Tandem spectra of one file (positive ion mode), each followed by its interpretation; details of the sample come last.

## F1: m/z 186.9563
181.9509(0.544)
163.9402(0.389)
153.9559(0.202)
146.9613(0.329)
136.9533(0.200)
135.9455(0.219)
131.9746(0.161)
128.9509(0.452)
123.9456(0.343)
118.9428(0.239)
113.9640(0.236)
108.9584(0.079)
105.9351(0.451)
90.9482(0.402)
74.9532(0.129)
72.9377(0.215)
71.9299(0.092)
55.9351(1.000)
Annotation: Likely inorganic or metal-containing ion. Estimated probability 0.80. Observed at 5.2 min.

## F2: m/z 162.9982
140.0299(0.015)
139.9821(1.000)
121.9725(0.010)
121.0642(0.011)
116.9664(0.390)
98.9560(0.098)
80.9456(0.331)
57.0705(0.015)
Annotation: Likely inorganic or metal-containing ion. Estimated probability 0.80. Observed at 5.3 min.

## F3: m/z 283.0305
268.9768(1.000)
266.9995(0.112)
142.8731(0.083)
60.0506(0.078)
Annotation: Likely inorganic or metal-containing ion. A better scan would help confirm this. Estimated probability 0.78. Observed at 5.3 min.

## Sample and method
Instrument: Q Exactive HF
Run details: run type: blank
Study: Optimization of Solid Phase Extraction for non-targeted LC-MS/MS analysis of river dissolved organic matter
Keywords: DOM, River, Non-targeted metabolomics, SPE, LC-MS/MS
